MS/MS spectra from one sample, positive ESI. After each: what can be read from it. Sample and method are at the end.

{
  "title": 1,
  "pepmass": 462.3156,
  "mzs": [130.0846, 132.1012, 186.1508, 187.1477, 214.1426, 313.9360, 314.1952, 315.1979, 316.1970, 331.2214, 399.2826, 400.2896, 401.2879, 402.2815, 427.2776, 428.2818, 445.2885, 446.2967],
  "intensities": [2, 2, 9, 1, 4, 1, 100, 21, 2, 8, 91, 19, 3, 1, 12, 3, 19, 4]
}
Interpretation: Mass differences fit NH3 to 445.2885, H2O + NH3 to 427.2776. Formula: undetermined. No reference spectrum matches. Eluted at 20.0 min.

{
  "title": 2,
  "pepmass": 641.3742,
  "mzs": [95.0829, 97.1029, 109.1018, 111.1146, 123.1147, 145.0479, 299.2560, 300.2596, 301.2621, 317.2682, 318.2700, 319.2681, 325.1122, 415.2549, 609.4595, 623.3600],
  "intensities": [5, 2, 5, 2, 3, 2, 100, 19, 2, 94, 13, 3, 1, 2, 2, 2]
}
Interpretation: C30H57O14+; most likely C30H56O14 as [M+H]+. No structure assigned. Likely class: Glycerolipids. Confidence 0.97. Eluted at 20.2 min.
Peak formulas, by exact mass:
- 109.1018 C8H13+
- 299.2560 C18H35O3+
- 317.2682 C18H37O4+

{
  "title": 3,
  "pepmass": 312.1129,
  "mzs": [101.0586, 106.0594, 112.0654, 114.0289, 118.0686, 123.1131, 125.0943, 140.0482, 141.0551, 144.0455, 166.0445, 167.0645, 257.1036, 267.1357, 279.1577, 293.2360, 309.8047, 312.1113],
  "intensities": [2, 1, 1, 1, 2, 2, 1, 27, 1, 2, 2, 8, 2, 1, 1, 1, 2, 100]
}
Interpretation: Formula: undetermined. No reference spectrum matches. Eluted at 20.2 min.

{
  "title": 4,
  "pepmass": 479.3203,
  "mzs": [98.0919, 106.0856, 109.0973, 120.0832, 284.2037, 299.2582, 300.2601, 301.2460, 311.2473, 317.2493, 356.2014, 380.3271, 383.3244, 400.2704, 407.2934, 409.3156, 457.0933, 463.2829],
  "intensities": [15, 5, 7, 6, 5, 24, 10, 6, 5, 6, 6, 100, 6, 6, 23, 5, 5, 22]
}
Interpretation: Mass differences fit C6H12O6 to 299.2582. Fragments with one fitting formula: 106.0856 C4H12NO2+. Formula: undetermined. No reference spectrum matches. Eluted at 20.2 min.

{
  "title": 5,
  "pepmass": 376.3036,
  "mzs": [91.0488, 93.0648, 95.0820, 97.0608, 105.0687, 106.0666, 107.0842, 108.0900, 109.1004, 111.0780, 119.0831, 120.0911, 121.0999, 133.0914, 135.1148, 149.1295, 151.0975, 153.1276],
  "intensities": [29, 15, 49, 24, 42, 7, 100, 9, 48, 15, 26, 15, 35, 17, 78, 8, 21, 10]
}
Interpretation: Best ion formula, uncertain: C20H42NO5+. Confidence 0.59. Eluted at 20.3 min.
Peak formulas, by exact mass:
- 105.0687 C8H9+
- 107.0842 C8H11+
- 109.1004 C8H13+
- 111.0780 C7H11O+
- 119.0831 C9H11+
- 121.0999 C9H13+
- 135.1148 C10H15+
- 151.0975 C6H15O4+
- 153.1276 C10H17O+

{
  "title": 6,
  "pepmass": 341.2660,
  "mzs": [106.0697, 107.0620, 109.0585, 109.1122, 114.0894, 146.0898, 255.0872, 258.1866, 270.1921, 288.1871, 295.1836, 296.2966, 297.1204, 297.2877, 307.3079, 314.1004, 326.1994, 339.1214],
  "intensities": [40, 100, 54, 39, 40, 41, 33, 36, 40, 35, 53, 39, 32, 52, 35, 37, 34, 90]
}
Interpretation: Fragments with one fitting formula: 146.0898 C5H12N3O2+. Formula: undetermined. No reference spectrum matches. Eluted at 20.3 min.

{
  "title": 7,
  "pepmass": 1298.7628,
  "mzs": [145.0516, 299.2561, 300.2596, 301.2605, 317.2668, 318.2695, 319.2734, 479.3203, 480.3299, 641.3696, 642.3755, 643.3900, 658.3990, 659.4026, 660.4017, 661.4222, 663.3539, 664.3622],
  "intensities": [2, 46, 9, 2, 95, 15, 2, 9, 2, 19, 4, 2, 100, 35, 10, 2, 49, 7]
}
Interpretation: Ion formula C60H116NO28+; adduct and structure open. This ion alone may not settle the call. Some main peaks are unassigned, so the spectrum may be mixed. Eluted at 20.3 min.

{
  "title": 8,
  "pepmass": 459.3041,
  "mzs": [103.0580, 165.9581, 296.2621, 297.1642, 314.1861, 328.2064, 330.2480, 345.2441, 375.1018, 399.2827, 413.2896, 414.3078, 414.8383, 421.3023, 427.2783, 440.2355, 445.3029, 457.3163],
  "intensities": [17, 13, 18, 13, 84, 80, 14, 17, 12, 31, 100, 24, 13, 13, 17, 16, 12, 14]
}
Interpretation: Mass differences fit CH4O to 427.2783, C2H4O2 to 399.2827. Formula: undetermined. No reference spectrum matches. Eluted at 20.4 min.

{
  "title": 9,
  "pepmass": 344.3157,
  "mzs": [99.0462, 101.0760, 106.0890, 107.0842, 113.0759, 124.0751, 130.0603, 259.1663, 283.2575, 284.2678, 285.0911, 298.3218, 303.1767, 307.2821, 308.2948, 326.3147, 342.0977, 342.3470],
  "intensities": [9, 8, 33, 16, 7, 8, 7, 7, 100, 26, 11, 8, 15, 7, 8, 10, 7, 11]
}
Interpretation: Best ion formula, uncertain: C20H42NO3+. Some main peaks are unassigned, so the spectrum may be mixed. Eluted at 20.4 min.

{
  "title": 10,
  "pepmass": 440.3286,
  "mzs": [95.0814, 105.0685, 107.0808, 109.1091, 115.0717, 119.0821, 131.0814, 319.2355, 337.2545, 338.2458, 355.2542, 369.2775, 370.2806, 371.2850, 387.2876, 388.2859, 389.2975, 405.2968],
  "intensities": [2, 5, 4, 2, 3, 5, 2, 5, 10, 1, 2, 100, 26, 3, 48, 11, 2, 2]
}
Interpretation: Ranked ion formulas (unconfirmed): C27H42N3O2+ (82% of fragment height). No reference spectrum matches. Eluted at 20.4 min.

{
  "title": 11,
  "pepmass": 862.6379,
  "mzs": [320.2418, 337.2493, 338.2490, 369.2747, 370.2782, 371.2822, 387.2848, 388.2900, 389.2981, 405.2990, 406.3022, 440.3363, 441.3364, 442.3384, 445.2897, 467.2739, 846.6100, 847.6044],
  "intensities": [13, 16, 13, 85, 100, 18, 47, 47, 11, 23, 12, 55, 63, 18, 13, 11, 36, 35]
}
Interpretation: Ion formula C50H88NO10+; adduct and structure open. Likely class: Steroids and steroid derivatives. This ion alone may not settle the call. Confidence 0.95. Eluted at 20.4 min.
Peak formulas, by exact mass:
- 320.2418 C16H34NO5+
- 337.2493 C24H33O+
- 369.2747 C25H37O2+
- 387.2848 C25H39O3+
- 405.2990 C25H41O4+
- 440.3363 C25H46NO5+
- 441.3364 C29H45O3+
- 846.6100 C49H84NO10+ (loss of CH4)

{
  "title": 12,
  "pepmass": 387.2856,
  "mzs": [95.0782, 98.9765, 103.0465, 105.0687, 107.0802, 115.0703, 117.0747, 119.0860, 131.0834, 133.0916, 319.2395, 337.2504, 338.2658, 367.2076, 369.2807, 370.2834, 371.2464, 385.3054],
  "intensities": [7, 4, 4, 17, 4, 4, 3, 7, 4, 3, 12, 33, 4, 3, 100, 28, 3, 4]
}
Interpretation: [M+H-2H2O]+ of C25H42O5; a weak lead is Cholic Acid, Methyl Ester, COC(=O)CCC(C)C1CCC2C3C(O)CC4CC(O)CCC4(C)C3CC(O)C12C or something close to it. Likely class: Steroids and steroid derivatives. Confidence 0.59. Eluted at 20.4 min.
Peak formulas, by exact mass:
- 105.0687 C8H9+
- 119.0860 C9H11+
- 319.2395 C24H31+ (loss of CH8O3)
- 337.2504 C24H33O+ (loss of CH6O2)
- 369.2807 C25H37O2+ (loss of H2O)
Chance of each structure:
- Cholic Acid, Methyl Ester, COC(=O)CCC(C)C1CCC2C3C(O)CC4CC(O)CCC4(C)C3CC(O)C12C as [M+H-2H2O]+ 0.23
- COC(=O)CCC(C)C1CCC2C3C(O)CC4CC=CCC4(C)C3CC(O)C12C as [M+H-H2O]+ 0.06
- other 0.71

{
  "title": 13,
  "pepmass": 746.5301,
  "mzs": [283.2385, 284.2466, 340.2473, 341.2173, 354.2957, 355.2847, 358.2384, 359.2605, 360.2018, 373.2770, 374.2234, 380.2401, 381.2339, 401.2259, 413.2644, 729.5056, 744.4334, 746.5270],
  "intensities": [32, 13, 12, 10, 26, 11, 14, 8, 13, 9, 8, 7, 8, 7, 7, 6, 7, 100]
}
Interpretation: Mass differences fit NH3 to 729.5056. Ranked ion formulas (unconfirmed): C40H77NO9P+ (92% of fragment height). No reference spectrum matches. Eluted at 20.5 min.

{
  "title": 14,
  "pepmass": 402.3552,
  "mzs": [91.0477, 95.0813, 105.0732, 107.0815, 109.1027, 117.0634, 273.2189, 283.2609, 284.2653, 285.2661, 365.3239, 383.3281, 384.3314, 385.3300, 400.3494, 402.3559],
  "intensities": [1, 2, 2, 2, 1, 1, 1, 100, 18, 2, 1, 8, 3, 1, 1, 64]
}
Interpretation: [M]+ of C23H48NO4; a weak lead is 2-hexadecanoyloxyethyl-bis(2-hydroxyethyl)-methylazanium, CCCCCCCCCCCCCCCC(=O)OCC[N+](C)(CCO)CCO or something close to it. A better scan would help confirm this. Confidence 0.62. Eluted at 20.5 min.
Peak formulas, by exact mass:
- 283.2609 C18H35O2+
- 402.3559 C23H48NO4+ (precursor)
Chance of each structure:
- 2-hexadecanoyloxyethyl-bis(2-hydroxyethyl)-methylazanium, CCCCCCCCCCCCCCCC(=O)OCC[N+](C)(CCO)CCO as [M]+ 0.62
- 2-[2-[2-(methylamino)ethoxy]ethoxy]ethyl hexadecanoate, CCCCCCCCCCCCCCCC(=O)OCCOCCOCCNC as [M+H]+ 0.03
- other 0.35

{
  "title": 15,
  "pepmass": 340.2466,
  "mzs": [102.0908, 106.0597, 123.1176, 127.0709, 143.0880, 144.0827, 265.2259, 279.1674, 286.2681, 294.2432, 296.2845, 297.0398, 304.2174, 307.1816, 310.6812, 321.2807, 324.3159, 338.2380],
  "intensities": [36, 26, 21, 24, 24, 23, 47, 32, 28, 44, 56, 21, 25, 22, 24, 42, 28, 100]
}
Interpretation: Fragments with one fitting formula: 123.1176 C9H15+. Formula: undetermined. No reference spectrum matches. Eluted at 20.6 min.

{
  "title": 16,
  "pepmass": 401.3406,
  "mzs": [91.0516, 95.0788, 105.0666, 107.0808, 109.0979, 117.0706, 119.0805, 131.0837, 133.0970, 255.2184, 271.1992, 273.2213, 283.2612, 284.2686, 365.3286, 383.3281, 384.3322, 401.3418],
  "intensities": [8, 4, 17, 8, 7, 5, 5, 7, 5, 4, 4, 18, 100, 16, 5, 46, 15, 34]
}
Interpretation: C27H45O2+; most likely C27H44O2 as [M+H]+. No structure assigned. A better scan would help confirm this. Confidence 0.78. Eluted at 20.6 min.
Peak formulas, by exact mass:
- 117.0706 C9H9+
- 131.0837 C10H11+
- 273.2213 C19H29O+
- 283.2612 C18H35O2+
- 383.3281 C27H43O+ (loss of H2O)
- 401.3418 C27H45O2+ (precursor)
Chance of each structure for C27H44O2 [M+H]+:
- alfacalcidol, C=C1C(=CC=C2CCCC3(C)C2CCC3C(C)CCCC(C)C)CC(O)CC1O 0.34
- cholesta-5,7-dien-3beta,25-diol, CC(CCCC(C)(C)O)C1CCC2C3=CC=C4CC(O)CCC4(C)C3CCC21C 0.03
- CC(C)CCCC(C)C1CCC2C3=C(C(=O)CC21C)C1(C)CCC(O)CC1CC3 0.03
- other 0.60

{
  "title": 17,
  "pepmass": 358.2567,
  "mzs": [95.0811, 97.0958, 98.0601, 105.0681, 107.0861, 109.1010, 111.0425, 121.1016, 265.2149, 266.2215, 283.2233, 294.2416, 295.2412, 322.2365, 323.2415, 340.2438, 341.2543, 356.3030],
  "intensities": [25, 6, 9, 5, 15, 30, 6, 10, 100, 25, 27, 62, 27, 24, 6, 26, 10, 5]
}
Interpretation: Mass differences fit H2O to 340.2438, 2 H2O to 322.2365, CH2O2 + H2O to 294.2416, C2H5NO2 to 283.2233. Ranked ion formulas (unconfirmed): C19H36NO5+ (79% of fragment height); C17H37NNaO5+ (85% of fragment height). If right, neutral C19H35NO5, [M+H]+. If C19H36NO5+: fragment formulas: 340.2438 C19H34NO4+, 322.2365 C19H32NO3+, 294.2416 C18H32NO2+, 283.2233 C17H31O3+, 265.2149 C17H29O2+, 121.1016 C9H13+, 111.0425 C6H7O2+, 109.1010 C8H13+, 107.0861 C8H11+, 105.0681 C8H9+, 98.0601 C5H8NO+. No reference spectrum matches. Eluted at 20.6 min.

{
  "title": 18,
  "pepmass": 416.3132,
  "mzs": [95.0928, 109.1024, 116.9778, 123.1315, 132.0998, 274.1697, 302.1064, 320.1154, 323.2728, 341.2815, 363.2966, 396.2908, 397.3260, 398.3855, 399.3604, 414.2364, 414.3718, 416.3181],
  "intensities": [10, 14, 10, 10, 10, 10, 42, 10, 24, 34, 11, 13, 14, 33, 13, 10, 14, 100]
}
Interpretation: Mass differences fit C2H5NO2 to 341.2815. Fragments with one fitting formula: 109.1024 C8H13+. Formula: undetermined. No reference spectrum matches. Eluted at 20.7 min.

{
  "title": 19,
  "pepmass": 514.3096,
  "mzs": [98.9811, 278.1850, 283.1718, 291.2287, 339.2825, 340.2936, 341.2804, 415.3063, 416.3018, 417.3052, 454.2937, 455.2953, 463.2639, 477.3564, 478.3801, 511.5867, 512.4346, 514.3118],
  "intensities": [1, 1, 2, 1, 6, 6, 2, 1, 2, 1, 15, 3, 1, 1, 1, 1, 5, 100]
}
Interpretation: C28H45NNaO6+; most likely C28H45NO6 as [M+Na]+. No structure assigned. Likely class: Steroids and steroid derivatives. This ion alone may not settle the call. Confidence 0.87. Eluted at 20.8 min.
Peak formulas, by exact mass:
- 339.2825 C19H40NaO3+
- 340.2936 C22H39NNa+
- 416.3018 C22H42NO6+ (loss of C6H3Na)
- 514.3118 C28H45NNaO6+ (precursor)

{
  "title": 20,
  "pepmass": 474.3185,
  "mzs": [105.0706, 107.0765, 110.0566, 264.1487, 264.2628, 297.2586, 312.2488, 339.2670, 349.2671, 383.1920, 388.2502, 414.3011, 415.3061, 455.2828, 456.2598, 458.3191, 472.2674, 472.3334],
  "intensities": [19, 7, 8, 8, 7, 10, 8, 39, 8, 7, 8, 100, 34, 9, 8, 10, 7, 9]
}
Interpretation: Best ion formula, uncertain: C28H44NO5+. This ion alone may not settle the call. Confidence 0.63. Eluted at 20.8 min.
Peak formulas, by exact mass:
- 105.0706 C8H9+
- 297.2586 C22H33+
- 312.2488 C18H34NO3+
- 339.2670 C24H35O+
- 388.2502 C23H34NO4+ (loss of C5H10O)
- 414.3011 C26H40NO3+ (loss of C2H4O2)

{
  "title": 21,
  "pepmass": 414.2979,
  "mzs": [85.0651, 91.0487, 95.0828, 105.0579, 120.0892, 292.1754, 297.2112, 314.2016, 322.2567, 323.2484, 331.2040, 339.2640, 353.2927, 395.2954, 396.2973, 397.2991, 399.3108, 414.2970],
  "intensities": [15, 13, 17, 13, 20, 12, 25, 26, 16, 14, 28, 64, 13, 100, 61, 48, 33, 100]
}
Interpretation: Mass differences fit C2H5NO2 to 339.2640. Formula: undetermined. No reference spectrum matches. Eluted at 20.8 min.

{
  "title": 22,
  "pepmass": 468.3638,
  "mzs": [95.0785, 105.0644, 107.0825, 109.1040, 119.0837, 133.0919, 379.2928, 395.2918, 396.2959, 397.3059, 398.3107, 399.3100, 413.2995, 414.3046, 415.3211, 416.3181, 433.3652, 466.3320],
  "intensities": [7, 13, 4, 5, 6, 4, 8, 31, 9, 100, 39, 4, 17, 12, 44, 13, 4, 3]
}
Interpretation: [M+NH4]+ of C27H46O5; a weak lead is trihydroxycholestanoic acid, CC(CCCC(C)C1CCC2C3C(O)CC4CC(O)CCC4(C)C3CC(O)C12C)C(=O)O or something close to it. Likely class: Steroids and steroid derivatives. Confidence 0.59. Eluted at 20.9 min.
Peak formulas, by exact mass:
- 119.0837 C9H11+
- 397.3059 C27H41O2+ (loss of H9NO3)
- 399.3100 C23H43O5+ (loss of C4H7N)
- 415.3211 C27H43O3+ (loss of 2 H2O + NH3)
- 416.3181 C26H42NO3+ (loss of CH8O2)

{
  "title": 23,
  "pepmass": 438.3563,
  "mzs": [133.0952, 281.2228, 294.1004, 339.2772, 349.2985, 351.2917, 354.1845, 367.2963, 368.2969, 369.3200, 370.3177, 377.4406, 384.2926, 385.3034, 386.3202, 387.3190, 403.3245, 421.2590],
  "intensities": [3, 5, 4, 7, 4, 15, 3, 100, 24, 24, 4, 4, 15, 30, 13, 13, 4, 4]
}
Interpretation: Best ion formula, uncertain: C26H48NO4+. Likely class: Steroids and steroid derivatives. A better scan would help confirm this. Confidence 0.88. Eluted at 20.9 min.
Peak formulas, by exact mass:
- 367.2963 C26H39O+ (loss of H9NO3)
- 386.3202 C22H44NO4+ (loss of C4H4)

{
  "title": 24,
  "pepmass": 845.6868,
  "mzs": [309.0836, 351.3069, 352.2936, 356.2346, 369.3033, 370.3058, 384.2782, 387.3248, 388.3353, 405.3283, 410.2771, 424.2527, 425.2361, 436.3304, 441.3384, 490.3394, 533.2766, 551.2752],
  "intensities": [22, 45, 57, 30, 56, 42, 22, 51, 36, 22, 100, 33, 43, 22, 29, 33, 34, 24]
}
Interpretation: Best ion formula, uncertain: C52H93O8+. This ion alone may not settle the call. Eluted at 21.0 min.

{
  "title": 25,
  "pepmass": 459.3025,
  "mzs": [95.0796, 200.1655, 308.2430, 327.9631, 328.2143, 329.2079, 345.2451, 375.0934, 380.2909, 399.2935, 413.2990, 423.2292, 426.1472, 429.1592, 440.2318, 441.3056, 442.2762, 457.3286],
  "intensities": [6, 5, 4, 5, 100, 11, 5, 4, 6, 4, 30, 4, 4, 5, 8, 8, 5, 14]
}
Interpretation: Ranked ion formulas (unconfirmed): C23H43N2O7+ (54% of fragment height). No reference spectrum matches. Eluted at 21.0 min.

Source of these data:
Source: Bacteria (unidentified marine isolate)
Mass spectrometer: micrOTOF-Q II
Method: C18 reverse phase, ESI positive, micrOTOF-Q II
Insecticidal activity class: C
Extract: ethyl acetate
Material: bacterial culture extract
Medium: A1 liquid medium
Study: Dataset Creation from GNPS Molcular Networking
Keywords: Marine, Bacteria
